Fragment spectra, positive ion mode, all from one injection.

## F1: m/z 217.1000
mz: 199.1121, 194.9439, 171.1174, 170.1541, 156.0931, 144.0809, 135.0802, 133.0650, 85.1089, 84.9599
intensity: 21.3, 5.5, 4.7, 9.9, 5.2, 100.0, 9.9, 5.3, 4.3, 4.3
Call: No formula scored well. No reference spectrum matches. Observed at 1.6 min.

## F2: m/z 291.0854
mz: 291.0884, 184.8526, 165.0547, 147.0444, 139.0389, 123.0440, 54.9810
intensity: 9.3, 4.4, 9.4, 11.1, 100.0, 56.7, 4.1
ion: C15H15O6+ (precursor), -, C9H9O3+, C9H7O2+, C7H7O3+, C7H7O2+, -
Call: Likely epicatechin, Oc1cc(O)c2c(c1)OC(c1ccc(O)c(O)c1)C(O)C2 (C15H14O6, [M+H]+). Likely class: Flavonoids. Observed at 2.2 min.
Possible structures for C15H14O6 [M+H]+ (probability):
  epicatechin, Oc1cc(O)c2c(c1)OC(c1ccc(O)c(O)c1)C(O)C2 83%
  not listed 17%

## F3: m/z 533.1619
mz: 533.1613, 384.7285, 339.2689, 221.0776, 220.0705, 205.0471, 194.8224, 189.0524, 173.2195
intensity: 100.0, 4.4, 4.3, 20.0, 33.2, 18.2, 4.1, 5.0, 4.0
ion: C24H30NaO12+ (precursor), -, -, C10H14NaO4+, C10H13NaO4+•, C9H10NaO4+, -, C9H10NaO3+, -
Call: Likely formula C24H30O12 ([M+Na]+, ion C24H30NaO12+). Observed at 3.0 min.

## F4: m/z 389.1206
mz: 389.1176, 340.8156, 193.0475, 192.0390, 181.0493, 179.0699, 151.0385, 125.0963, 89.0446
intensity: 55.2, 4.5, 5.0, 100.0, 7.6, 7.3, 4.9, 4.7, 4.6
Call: Ranked ion formulas (unconfirmed): C18H22NaO8+ (score 0.52, explains 84%). The first would be C18H22O8 as [M+Na]+. Under C18H22NaO8+: main product ions: 193.0475 C8H10NaO4+, 181.0493 C9H9O4+, 179.0699 C10H11O3+, 151.0385 C8H7O3+, 125.0963 C8H13O+. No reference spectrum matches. Observed at 3.1 min.

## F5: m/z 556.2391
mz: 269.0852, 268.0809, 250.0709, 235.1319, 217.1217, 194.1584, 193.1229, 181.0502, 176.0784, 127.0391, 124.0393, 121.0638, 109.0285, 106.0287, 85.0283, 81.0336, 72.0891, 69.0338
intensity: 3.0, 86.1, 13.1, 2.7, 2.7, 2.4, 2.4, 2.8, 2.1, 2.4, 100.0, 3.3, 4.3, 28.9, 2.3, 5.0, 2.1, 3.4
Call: By mass alone: 124.0393 C6H6NO2+, 81.0336 C5H5O+. No formula scored well. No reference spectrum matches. Observed at 3.4 min.

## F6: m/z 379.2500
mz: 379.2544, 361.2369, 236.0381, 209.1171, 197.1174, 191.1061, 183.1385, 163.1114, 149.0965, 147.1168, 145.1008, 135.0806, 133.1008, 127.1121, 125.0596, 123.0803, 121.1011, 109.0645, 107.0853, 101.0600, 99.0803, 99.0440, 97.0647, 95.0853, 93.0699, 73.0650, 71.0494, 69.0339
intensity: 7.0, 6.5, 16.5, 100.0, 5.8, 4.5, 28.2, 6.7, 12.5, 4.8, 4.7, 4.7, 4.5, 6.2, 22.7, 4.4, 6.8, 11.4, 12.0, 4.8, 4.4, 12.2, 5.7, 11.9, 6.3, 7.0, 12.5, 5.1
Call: By mass alone: 163.1114 C11H15O+, 149.0965 C10H13O+, 127.1121 C8H15O+, 125.0596 C7H9O2+, 121.1011 C9H13+, 109.0645 C7H9O+, 107.0853 C8H11+, 99.0440 C5H7O2+, 97.0647 C6H9O+, 95.0853 C7H11+, 93.0699 C7H9+, 73.0650 C4H9O+, 71.0494 C4H7O+, 69.0339 C4H5O+. Ranked ion formulas (unconfirmed): C19H39O5S+ (score 0.09, explains 76%). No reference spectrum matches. Observed at 3.5 min.

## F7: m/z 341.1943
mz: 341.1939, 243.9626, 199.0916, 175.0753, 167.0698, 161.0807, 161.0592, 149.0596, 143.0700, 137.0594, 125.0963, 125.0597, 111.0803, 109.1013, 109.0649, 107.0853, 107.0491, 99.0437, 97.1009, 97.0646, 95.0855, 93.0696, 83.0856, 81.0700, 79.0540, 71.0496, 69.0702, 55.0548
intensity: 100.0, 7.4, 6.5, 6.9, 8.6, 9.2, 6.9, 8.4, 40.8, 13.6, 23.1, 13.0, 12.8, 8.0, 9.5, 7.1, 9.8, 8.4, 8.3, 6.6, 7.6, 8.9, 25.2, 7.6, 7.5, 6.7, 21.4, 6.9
ion: C18H29O6+ (precursor), -, -, C11H11O2+, C9H11O3+, C7H13O4+, C10H9O2+, C9H9O2+, C7H11O3+, C8H9O2+, C8H13O+, C7H9O2+, C7H11O+, C8H13+, C7H9O+, C8H11+, C7H7O+, C5H7O2+, C7H13+, C6H9O+, C7H11+, C7H9+, C6H11+, C6H9+, C6H7+, C4H7O+, C5H9+, C4H7+
Call: Composition C18H29O6+; not identified further. This scan alone may not settle the call. Observed at 3.9 min.

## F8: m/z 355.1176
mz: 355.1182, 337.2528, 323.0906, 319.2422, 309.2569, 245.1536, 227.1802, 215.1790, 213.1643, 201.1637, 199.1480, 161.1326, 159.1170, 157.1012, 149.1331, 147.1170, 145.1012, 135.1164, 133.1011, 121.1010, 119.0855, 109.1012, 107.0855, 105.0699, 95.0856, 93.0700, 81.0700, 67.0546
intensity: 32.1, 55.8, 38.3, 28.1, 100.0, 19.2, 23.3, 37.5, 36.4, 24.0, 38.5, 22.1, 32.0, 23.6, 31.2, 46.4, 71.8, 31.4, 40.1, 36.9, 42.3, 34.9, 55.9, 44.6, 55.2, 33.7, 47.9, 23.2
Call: Losses from the precursor: CH4O to 323.0906. By mass alone: 159.1170 C12H15+, 157.1012 C12H13+, 147.1170 C11H15+, 145.1012 C11H13+, 135.1164 C10H15+, 133.1011 C10H13+, 121.1010 C9H13+, 119.0855 C9H11+, 109.1012 C8H13+, 107.0855 C8H11+, 105.0699 C8H9+, 95.0856 C7H11+, 93.0700 C7H9+, 81.0700 C6H9+, 67.0546 C5H7+. No formula scored well. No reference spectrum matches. Observed at 4.6 min.

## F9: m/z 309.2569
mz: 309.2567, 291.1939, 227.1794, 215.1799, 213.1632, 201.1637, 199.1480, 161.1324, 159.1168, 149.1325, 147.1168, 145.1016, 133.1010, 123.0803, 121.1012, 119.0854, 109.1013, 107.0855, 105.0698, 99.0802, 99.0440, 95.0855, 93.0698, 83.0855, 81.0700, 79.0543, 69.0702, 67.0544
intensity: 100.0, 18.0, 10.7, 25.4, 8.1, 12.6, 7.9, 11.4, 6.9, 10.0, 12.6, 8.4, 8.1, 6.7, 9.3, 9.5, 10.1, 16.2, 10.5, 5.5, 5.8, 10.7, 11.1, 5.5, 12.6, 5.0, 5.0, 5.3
ion: C23H33+ (precursor), -, C17H23+ (C6H10 lost), C16H23+ (C7H10 lost), C16H21+ (C7H12 lost), C15H21+, C15H19+, C12H17+, C12H15+, C11H17+, C11H15+, C11H13+, C10H13+, -, C9H13+, C9H11+, C8H13+, C8H11+, C8H9+, -, -, C7H11+, C7H9+, C6H11+, C6H9+, C6H7+, C5H9+, C5H7+
Call: Ion formula probably C23H33+. Observed at 4.6 min.

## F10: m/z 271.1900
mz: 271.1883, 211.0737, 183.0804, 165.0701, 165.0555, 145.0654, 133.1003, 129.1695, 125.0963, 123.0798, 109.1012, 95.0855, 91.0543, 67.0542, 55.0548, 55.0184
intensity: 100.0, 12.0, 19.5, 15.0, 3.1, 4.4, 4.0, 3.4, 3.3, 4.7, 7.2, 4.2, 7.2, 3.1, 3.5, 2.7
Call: By mass alone: 125.0963 C8H13O+, 109.1012 C8H13+, 95.0855 C7H11+, 67.0542 C5H7+, 55.0548 C4H7+, 55.0184 C3H3O+. No formula scored well. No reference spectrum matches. Observed at 4.7 min.

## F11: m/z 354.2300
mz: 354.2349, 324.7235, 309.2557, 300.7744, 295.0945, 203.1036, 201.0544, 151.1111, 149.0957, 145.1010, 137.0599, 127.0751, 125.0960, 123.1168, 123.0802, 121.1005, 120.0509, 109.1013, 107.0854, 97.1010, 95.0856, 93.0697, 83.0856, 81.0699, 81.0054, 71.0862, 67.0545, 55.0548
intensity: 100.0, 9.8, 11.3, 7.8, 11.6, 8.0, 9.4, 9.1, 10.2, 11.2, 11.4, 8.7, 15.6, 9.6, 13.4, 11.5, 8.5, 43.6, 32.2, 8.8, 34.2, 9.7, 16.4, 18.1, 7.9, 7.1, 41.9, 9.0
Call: By mass alone: 149.0957 C10H13O+, 145.1010 C11H13+, 137.0599 C8H9O2+, 127.0751 C7H11O2+, 125.0960 C8H13O+, 123.1168 C9H15+, 123.0802 C8H11O+, 109.1013 C8H13+, 107.0854 C8H11+, 97.1010 C7H13+, 95.0856 C7H11+, 93.0697 C7H9+, 83.0856 C6H11+, 81.0699 C6H9+, 67.0545 C5H7+, 55.0548 C4H7+. Ranked ion formulas (unconfirmed): C16H36NO5S+ (score 0.08, explains 79%). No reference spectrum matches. Observed at 4.8 min.

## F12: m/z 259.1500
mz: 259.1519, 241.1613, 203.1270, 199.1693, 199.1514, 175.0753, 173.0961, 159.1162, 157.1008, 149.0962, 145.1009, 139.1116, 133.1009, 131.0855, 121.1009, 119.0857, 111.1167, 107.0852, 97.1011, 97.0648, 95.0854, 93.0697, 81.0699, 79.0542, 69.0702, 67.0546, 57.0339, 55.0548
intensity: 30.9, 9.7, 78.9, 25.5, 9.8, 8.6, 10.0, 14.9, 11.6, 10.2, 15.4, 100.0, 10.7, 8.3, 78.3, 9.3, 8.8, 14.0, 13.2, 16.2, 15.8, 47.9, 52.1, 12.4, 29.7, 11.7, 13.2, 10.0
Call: By mass alone: 159.1162 C12H15+, 157.1008 C12H13+, 145.1009 C11H13+, 133.1009 C10H13+, 131.0855 C10H11+, 121.1009 C9H13+, 119.0857 C9H11+, 107.0852 C8H11+, 97.1011 C7H13+, 95.0854 C7H11+, 93.0697 C7H9+, 81.0699 C6H9+, 79.0542 C6H7+, 69.0702 C5H9+, 67.0546 C5H7+, 57.0339 C3H5O+, 55.0548 C4H7+. No formula scored well. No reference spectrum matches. Observed at 4.8 min.

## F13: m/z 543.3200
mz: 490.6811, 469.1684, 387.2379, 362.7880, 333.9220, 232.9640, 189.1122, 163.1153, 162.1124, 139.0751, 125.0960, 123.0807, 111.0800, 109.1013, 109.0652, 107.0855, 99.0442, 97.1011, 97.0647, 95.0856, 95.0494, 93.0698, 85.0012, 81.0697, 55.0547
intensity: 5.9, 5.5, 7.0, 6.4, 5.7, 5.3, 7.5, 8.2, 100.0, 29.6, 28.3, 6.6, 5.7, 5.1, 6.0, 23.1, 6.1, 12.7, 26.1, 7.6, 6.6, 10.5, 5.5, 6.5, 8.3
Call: By mass alone: 162.1124 C7H16NO3+, 125.0960 C8H13O+, 123.0807 C8H11O+, 111.0800 C7H11O+, 109.1013 C8H13+, 109.0652 C7H9O+, 107.0855 C8H11+, 99.0442 C5H7O2+, 97.1011 C7H13+, 97.0647 C6H9O+, 95.0856 C7H11+, 95.0494 C6H7O+, 93.0698 C7H9+, 81.0697 C6H9+, 55.0547 C4H7+. Ranked ion formulas (unconfirmed): C34H43N2O4+ (score 0.09, explains 85%); C27H48N2O7P+ (score 0.08, explains 89%). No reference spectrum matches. Observed at 4.8 min.

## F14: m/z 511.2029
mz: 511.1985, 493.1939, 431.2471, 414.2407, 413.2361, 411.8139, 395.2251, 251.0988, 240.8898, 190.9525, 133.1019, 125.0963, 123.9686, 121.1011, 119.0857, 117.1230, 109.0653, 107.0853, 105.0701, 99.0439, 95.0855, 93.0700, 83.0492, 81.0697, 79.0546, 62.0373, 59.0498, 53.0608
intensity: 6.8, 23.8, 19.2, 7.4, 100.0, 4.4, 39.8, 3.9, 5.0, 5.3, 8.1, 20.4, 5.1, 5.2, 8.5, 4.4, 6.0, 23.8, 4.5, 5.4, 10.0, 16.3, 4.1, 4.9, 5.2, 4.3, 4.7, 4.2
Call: Losses from the precursor: H2O to 493.1939, SO3 to 431.2471. By mass alone: 125.0963 C8H13O+, 121.1011 C9H13+, 119.0857 C9H11+, 109.0653 C7H9O+, 107.0853 C8H11+, 99.0439 C5H7O2+, 95.0855 C7H11+, 93.0700 C7H9+, 79.0546 C6H7+. No formula scored well. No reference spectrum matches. Observed at 4.9 min.

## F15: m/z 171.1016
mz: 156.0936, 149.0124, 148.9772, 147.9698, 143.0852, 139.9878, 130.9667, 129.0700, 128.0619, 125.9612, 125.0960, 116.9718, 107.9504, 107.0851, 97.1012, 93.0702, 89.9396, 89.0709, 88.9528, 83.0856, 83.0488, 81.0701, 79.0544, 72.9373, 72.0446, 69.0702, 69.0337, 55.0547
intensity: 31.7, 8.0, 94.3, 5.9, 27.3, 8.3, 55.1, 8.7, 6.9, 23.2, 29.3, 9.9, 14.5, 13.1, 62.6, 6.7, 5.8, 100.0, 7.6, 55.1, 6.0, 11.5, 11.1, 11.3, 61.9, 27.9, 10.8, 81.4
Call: Composition C9H15O3+; not identified further. May be an in-source fragment. Observed at 6.0 min.

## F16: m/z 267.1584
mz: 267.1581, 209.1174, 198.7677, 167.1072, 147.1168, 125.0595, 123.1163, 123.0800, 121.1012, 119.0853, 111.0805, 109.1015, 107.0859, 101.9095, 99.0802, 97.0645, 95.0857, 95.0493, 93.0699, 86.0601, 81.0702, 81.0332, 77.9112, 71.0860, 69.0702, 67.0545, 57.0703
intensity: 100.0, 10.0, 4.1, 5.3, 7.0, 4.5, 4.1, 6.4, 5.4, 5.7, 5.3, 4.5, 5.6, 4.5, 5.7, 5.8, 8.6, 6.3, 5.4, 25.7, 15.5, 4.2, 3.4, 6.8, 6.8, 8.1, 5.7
ion: C15H23O4+ (precursor), C12H17O3+ (C3H6O lost), -, C10H15O2+, C11H15+, C7H9O2+, C9H15+, C8H11O+, C9H13+, C9H11+, C7H11O+, C8H13+, C8H11+, -, C6H11O+, C6H9O+, C7H11+, C6H7O+, C7H9+, -, C6H9+, C5H5O+, -, C5H11+, C5H9+, C5H7+, C4H9+
Call: Composition C15H23O4+; not identified further. This scan alone may not settle the call. Observed at 6.0 min.

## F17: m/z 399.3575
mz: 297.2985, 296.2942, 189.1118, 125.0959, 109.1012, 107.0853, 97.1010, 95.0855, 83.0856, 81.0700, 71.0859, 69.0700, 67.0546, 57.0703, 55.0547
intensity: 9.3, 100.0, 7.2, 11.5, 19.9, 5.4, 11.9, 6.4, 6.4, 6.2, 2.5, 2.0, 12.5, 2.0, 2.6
ion: -, C19H38NO+, -, C8H13O+, C8H13+, C8H11+, C7H13+, C7H11+, C6H11+, C6H9+, -, -, C5H7+, -, -
Call: Likely pendecamaine, CCCCCCCCCCCCCCCC(=O)NCCC[N+](C)(C)CC(=O)[O-] or a close isomer (C23H46N2O3, [M+H]+). Likely class: Carboxylic acids and derivatives. Observed at 6.1 min.
Possible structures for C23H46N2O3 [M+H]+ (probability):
  pendecamaine, CCCCCCCCCCCCCCCC(=O)NCCC[N+](C)(C)CC(=O)[O-] 78%
  not listed 22%

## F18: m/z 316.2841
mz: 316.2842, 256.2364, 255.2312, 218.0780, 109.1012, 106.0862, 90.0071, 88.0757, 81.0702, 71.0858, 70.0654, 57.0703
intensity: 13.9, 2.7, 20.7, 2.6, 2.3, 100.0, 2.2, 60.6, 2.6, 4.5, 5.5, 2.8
ion: C18H38NO3+ (precursor), -, C16H31O2+ (C2H7NO lost), -, -, C4H12NO2+, -, C4H10NO+, -, C5H11+, C4H8N+, -
Call: Likely N,N-bis(2-hydroxyethyl)tetradecanamide, CCCCCCCCCCCCCC(=O)N(CCO)CCO or a close isomer (C18H37NO3, [M+H]+). Likely class: Fatty Acyls. Observed at 6.3 min.
Possible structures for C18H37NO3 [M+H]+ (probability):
  N,N-bis(2-hydroxyethyl)tetradecanamide, CCCCCCCCCCCCCC(=O)N(CCO)CCO 73%
  not listed 27%

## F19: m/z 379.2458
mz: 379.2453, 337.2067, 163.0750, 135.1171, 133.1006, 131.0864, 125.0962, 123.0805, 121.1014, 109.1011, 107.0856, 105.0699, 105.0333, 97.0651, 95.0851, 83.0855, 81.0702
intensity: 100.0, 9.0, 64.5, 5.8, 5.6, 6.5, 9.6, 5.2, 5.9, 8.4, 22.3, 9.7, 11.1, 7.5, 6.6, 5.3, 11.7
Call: By mass alone: 135.1171 C10H15+, 133.1006 C10H13+, 125.0962 C8H13O+, 123.0805 C8H11O+, 121.1014 C9H13+, 109.1011 C8H13+, 107.0856 C8H11+, 105.0699 C8H9+, 97.0651 C6H9O+, 95.0851 C7H11+, 83.0855 C6H11+, 81.0702 C6H9+. No formula scored well. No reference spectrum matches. Observed at 6.5 min.

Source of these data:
Sample origin: Homo sapiens
Mass spectrometer: Q Exactive
Sample metadata: method: C18 reverse phase, positive mode, Q Exactive; treatment: sleep restriction/sleep loss; time: visit 1; extract: ethanol-water (9:1); material: stool
Study: ONR Primary - Stool
Keywords: metabolomics, GNPS, Humans, Sleep
MassIVE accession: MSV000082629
